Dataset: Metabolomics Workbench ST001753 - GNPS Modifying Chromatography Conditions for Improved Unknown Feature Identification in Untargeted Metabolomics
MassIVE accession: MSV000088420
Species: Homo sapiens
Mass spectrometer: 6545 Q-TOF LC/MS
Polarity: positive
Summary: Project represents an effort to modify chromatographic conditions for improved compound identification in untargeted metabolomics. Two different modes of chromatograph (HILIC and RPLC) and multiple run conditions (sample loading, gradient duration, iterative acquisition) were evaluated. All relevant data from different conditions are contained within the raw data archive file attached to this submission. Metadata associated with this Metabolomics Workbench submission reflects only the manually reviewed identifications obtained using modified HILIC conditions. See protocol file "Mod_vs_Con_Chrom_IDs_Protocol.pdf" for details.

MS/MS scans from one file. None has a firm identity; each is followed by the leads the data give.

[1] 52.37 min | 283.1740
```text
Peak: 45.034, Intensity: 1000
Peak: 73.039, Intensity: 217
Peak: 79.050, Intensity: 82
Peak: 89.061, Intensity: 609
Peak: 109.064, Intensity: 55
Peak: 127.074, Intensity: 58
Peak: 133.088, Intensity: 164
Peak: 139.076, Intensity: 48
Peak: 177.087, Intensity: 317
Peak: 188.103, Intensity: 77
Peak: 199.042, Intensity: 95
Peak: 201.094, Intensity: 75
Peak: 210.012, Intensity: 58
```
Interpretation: Ion formula probably C12H27O7+. The call may need more than this one scan.

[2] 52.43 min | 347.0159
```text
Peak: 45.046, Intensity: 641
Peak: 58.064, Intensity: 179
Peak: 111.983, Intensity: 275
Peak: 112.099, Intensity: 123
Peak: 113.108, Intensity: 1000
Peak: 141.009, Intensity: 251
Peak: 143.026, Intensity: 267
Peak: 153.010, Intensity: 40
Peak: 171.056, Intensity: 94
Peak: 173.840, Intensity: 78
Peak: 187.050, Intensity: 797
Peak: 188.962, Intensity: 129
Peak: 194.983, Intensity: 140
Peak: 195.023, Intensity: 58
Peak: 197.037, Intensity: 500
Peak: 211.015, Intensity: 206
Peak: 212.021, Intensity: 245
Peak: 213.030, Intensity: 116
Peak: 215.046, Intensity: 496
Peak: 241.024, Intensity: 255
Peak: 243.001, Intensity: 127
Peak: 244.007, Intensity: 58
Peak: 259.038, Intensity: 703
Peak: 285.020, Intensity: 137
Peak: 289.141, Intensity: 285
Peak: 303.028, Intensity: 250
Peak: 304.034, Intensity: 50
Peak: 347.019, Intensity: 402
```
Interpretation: Low-mass fragments fit 113.108 C6H13N2+, 58.064 C3H8N+. No confident formula. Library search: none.

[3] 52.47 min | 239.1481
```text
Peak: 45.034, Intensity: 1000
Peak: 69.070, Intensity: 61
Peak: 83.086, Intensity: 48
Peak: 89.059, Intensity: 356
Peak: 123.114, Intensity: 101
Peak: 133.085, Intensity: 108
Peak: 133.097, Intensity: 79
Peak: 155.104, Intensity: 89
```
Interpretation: Tentatively pentaethylene glycol, OCCOCCOCCOCCOCCO (C10H22O6, [M+H]+). Class: Organooxygen compounds.
Peak assignments: 45.034 = C2H5O+; 69.070 = C5H9+; 83.086 = C6H11+; 89.059 = C4H9O2+; 133.085 = C6H13O3+
Candidates for C10H22O6 [M+H]+, with the chance of each: 0.65 pentaethylene glycol, OCCOCCOCCOCCOCCO; 0.35 none of these

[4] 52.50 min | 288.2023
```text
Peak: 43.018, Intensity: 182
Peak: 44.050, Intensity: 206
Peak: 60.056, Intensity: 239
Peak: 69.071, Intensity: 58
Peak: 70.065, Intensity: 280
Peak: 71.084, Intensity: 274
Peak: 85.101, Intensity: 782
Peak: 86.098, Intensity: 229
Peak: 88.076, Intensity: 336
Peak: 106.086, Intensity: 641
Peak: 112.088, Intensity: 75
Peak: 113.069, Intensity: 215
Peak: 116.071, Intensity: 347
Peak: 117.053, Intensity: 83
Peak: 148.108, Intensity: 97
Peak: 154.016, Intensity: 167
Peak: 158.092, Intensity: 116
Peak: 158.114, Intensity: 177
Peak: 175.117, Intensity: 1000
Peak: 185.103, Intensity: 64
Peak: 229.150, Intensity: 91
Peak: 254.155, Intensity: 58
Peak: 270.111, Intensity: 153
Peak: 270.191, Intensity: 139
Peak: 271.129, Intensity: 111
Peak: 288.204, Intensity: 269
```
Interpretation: C12H26N5O3+; most likely C12H25N5O3 as [M+H]+. No structure assigned. Class: Carboxylic acids and derivatives.
Peak assignments: 43.018 = C2H3O+; 44.050 = C2H6N+; 70.065 = C4H8N+; 85.101 = C6H13+; 88.076 = C4H10NO+; 106.086 = C4H12NO2+; 116.071 = C5H10NO2+; 148.108 = C5H14N3O2+; 158.092 = C6H12N3O2+; 185.103 = C7H13N4O2+; 270.191 = C12H24N5O2+ loss of H2O; 288.204 = precursor
Candidates for C12H25N5O3 [M+H]+, with the chance of each: 0.07 isoleucylarginine, CCC(C)C(N)C(=O)NC(CCCN=C(N)N)C(=O)O; 0.05 LR dipeptide, CC(C)CC(N)C(=O)NC(CCCN=C(N)N)C(=O)O; 0.88 none of these

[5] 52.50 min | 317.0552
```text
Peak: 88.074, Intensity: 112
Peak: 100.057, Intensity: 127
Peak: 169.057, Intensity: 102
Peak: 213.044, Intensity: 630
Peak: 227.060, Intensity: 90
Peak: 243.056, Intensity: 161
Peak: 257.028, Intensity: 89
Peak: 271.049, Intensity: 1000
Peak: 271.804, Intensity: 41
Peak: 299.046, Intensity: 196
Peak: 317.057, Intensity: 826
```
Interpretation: Losses from the precursor: H2O to 299.046, CH2O2 to 271.049, C2H2O3 to 243.056. Ranked ion formulas (unconfirmed): C10H13N4O6S+, score 0.15. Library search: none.

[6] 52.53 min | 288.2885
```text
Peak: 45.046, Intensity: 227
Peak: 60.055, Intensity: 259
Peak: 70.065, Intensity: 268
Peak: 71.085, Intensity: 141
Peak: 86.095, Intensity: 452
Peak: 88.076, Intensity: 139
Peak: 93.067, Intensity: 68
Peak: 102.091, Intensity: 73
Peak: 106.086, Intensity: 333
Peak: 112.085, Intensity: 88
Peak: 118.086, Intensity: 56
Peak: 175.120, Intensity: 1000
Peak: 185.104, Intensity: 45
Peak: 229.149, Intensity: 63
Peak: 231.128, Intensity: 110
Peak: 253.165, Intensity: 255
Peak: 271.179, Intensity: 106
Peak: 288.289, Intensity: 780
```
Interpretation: Ion formula probably C17H38NO2+.

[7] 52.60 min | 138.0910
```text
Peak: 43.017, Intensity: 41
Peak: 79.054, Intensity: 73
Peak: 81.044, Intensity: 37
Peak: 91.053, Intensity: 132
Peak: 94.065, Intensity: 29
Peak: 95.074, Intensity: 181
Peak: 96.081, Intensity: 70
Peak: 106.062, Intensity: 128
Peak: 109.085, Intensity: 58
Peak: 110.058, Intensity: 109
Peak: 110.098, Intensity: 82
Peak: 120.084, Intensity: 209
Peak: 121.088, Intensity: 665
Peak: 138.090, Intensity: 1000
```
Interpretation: C8H12NO+; most likely C8H11NO as [M+H]+. No structure assigned.
Peak assignments: 43.017 = C2H3O+ loss of C6H9N; 79.054 = C6H7+ loss of C2H5NO; 91.053 = C7H7+ loss of CH5NO; 94.065 = C6H8N+ loss of C2H4O; 96.081 = C6H10N+ loss of C2H2O; 121.088 = C8H11N+•; 138.090 = precursor
Candidates, with the chance of each: 0.25 2,4,6-Trimethylpyridine 1-oxide, Cc1cc(C)[n+]([O-])c(C)c1 as [M+H]+; 0.13 1-hydroxy-2,4,5-trimethylpyridin-1-ium, Cc1cc(C)[n+](O)cc1C as [M]+; 0.09 1-hydroxy-2,3,6-trimethylpyridin-1-ium, Cc1ccc(C)[n+](O)c1C as [M]+; 0.07 1-hydroxy-2,3,4-trimethylpyridin-1-ium, Cc1cc[n+](O)c(C)c1C as [M]+; 0.04 2,3,5-trimethyl-1-oxidopyridin-1-ium, Cc1cc(C)c(C)[n+]([O-])c1 as [M+H]+; 0.42 none of these

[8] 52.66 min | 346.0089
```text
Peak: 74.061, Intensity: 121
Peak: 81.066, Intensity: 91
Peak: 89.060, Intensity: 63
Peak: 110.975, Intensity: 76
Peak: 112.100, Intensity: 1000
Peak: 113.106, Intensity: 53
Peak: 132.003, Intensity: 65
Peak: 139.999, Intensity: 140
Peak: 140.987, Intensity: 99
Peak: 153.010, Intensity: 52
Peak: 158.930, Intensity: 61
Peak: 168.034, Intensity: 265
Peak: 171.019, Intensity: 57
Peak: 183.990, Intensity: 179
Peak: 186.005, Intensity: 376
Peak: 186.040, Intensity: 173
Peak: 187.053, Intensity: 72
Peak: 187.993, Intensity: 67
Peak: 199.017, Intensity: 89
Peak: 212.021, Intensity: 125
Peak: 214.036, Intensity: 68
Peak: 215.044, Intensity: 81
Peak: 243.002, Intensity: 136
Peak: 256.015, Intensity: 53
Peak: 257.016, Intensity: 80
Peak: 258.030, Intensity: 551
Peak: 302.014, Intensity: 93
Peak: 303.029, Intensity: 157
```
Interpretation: Low-mass fragments fit 113.106 C6H13N2+, 89.060 C4H9O2+, 74.061 C3H8NO+. No confident formula. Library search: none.

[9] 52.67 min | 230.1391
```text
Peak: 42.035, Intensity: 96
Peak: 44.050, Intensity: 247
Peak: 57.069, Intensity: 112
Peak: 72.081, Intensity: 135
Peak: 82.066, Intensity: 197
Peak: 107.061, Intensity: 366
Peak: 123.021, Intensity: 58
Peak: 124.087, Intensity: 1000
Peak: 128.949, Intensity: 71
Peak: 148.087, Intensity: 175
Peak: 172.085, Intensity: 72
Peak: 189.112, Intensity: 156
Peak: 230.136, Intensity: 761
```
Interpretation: Low-mass fragments fit 82.066 C5H8N+, 72.081 C4H10N+, 57.069 C4H9+, 44.050 C2H6N+, 42.035 C2H4N+. No confident formula. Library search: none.

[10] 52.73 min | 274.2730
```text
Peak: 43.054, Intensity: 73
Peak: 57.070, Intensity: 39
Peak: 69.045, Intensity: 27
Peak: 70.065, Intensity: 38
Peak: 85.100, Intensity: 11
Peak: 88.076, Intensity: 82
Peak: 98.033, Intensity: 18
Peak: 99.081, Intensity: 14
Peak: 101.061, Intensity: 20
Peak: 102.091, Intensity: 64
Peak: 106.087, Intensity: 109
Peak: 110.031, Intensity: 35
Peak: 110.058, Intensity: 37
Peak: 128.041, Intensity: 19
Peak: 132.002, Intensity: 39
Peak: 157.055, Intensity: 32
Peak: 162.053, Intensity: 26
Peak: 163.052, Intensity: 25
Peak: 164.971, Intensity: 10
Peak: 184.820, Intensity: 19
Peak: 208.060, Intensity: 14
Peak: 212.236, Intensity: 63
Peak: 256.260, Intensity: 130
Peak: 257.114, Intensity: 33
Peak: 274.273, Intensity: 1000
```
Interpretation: Composition C16H36NO2+; not identified further.
Peak assignments: 43.054 = C3H7+; 57.070 = C4H9+; 70.065 = C4H8N+; 85.100 = C6H13+; 88.076 = C4H10NO+; 99.081 = C6H11O+; 102.091 = C5H12NO+; 106.087 = C4H12NO2+; 212.236 = C14H30N+ loss of C2H6O2; 274.273 = precursor

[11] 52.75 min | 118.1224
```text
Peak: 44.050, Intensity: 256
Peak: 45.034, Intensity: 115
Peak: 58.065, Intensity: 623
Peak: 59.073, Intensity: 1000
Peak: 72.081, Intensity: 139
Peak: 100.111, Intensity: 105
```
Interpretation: Likely N,N-Diethylethanolamine, CCN(CC)CCO (C6H15NO, [M+H]+).
Peak assignments: 44.050 = C2H6N+ loss of C4H10O; 45.034 = C2H5O+ loss of C4H11N; 58.065 = C3H8N+ loss of C3H8O; 72.081 = C4H10N+ loss of C2H6O; 100.111 = C6H14N+ loss of H2O
Candidates for C6H15NO [M+H]+, with the chance of each: 0.80 N,N-Diethylethanolamine, CCN(CC)CCO; 0.20 none of these

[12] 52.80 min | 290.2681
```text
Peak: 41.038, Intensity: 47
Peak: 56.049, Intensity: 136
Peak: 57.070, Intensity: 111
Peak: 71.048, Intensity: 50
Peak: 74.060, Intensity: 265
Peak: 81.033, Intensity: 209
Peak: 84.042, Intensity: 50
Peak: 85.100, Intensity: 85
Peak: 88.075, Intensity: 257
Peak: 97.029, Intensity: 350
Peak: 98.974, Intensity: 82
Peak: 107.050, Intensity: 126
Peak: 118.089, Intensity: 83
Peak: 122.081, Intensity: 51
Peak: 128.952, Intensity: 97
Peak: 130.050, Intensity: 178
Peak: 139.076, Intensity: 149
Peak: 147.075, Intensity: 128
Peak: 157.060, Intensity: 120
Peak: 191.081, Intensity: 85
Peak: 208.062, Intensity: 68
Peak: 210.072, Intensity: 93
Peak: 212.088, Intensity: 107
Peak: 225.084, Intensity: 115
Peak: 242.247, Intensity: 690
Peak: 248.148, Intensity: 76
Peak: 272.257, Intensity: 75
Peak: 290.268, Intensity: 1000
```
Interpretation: C16H36NO3+; most likely C16H35NO3 as [M+H]+. No structure assigned.
Peak assignments: 41.038 = C3H5+; 56.049 = C3H6N+; 57.070 = C4H9+; 71.048 = C4H7O+; 74.060 = C3H8NO+; 81.033 = C5H5O+; 85.100 = C6H13+; 88.075 = C4H10NO+; 122.081 = C4H12NO3+; 242.247 = C15H32NO+ loss of CH4O2; 272.257 = C16H34NO2+ loss of H2O; 290.268 = precursor

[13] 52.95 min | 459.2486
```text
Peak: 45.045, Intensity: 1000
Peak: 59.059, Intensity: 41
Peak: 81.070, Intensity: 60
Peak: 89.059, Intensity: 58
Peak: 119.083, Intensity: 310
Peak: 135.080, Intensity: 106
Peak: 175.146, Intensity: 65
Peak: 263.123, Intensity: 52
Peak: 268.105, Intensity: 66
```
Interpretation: Low-mass fragments fit 89.059 C4H9O2+, 81.070 C6H9+. No confident formula. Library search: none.

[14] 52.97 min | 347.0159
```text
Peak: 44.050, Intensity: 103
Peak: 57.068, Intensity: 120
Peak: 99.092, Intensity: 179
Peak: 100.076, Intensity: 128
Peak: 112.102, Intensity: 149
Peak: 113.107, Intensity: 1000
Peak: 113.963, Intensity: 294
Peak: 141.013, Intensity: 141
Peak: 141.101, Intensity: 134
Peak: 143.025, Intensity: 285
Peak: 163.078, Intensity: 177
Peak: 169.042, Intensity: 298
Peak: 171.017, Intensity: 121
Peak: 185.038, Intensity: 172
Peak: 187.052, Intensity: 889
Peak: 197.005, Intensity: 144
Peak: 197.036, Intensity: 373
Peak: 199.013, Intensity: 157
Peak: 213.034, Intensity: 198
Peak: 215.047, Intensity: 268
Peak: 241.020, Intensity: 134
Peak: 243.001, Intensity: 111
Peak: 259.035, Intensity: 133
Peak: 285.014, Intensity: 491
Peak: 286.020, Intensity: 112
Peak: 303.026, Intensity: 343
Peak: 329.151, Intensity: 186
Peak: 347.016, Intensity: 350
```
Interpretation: Losses from the precursor: CO2 to 303.026. Low-mass fragments fit 113.107 C6H13N2+, 100.076 C5H10NO+, 99.092 C5H11N2+, 44.050 C2H6N+. Ranked ion formulas (unconfirmed): C9H14N2NaO7P2+, score 0.11. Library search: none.

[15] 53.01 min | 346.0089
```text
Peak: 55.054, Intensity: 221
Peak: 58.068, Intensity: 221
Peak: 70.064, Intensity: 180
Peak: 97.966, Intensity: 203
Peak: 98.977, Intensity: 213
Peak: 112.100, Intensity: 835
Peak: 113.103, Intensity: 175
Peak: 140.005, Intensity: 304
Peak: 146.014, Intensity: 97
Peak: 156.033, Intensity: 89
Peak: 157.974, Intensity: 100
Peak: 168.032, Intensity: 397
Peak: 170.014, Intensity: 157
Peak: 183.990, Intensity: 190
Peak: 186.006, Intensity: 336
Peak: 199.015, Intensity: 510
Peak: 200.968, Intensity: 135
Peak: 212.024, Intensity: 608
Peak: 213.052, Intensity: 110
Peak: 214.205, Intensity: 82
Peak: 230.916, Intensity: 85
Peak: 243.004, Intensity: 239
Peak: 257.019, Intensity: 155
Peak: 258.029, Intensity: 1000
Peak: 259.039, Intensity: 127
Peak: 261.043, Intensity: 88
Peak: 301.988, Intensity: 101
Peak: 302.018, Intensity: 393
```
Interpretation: Losses from the precursor: CO2 to 302.018. Low-mass fragments fit 70.064 C4H8N+, 55.054 C4H7+. Possible markers: 70.064 (proline immonium). No confident formula. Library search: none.

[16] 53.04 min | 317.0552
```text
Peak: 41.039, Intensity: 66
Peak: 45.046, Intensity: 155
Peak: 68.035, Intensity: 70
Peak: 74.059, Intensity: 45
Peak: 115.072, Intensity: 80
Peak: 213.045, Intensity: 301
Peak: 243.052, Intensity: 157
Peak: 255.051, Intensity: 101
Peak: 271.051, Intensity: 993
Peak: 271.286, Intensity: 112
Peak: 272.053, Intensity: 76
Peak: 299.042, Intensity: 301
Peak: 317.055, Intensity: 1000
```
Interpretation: Losses from the precursor: CH2O2 to 271.051. Low-mass fragments fit 41.039 C3H5+. Ranked ion formulas (unconfirmed): C10H13N4O6S+, score 0.11. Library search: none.

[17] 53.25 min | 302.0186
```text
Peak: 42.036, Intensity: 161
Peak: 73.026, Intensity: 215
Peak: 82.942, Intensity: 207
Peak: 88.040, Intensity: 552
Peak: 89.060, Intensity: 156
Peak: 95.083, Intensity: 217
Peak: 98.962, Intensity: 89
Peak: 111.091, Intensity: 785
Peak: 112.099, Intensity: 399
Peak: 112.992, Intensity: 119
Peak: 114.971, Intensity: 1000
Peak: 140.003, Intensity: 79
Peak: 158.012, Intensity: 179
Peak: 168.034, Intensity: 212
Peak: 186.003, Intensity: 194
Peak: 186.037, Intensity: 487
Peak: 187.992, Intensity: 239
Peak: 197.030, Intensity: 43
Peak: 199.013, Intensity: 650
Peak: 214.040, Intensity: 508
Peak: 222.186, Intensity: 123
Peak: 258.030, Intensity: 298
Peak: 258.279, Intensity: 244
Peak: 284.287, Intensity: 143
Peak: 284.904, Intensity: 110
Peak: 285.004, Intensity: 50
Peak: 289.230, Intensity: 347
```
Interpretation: Losses from the precursor: CO2 to 258.030. Low-mass fragments fit 89.060 C4H9O2+. Possible markers: 89.060 (polyethylene glycol unit). No confident formula. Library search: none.

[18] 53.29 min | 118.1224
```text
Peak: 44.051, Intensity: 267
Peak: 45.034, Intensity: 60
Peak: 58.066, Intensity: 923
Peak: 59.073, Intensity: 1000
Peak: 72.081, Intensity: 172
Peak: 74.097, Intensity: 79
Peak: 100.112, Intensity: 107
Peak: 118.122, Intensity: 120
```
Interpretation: Likely N,N-Diethylethanolamine, CCN(CC)CCO (C6H15NO, [M+H]+). Class: Organonitrogen compounds.
Peak assignments: 45.034 = C2H5O+ loss of C4H11N; 58.066 = C3H8N+ loss of C3H8O; 72.081 = C4H10N+ loss of C2H6O; 74.097 = C4H12N+ loss of C2H4O; 100.112 = C6H14N+ loss of H2O; 118.122 = precursor
Candidates for C6H15NO [M+H]+, with the chance of each: 0.80 N,N-Diethylethanolamine, CCN(CC)CCO; 0.20 none of these

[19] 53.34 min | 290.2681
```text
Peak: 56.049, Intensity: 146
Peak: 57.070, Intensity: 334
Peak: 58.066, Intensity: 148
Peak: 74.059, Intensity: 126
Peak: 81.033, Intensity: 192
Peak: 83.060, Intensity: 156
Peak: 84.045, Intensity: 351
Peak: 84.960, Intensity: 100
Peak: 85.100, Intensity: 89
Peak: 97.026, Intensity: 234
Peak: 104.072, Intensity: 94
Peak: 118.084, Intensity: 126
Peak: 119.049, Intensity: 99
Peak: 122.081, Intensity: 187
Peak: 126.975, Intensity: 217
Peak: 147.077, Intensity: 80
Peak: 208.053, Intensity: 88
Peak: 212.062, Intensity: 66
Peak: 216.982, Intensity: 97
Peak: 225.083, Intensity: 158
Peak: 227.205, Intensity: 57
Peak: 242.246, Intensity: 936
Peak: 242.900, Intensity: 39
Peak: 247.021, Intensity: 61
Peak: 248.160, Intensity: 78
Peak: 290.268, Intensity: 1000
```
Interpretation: C16H36NO3+; most likely C16H35NO3 as [M+H]+. No structure assigned.
Peak assignments: 56.049 = C3H6N+; 57.070 = C4H9+; 58.066 = C3H8N+; 74.059 = C3H8NO+; 81.033 = C5H5O+; 84.045 = C4H6NO+; 85.100 = C6H13+; 122.081 = C4H12NO3+; 242.246 = C15H32NO+ loss of CH4O2; 290.268 = precursor
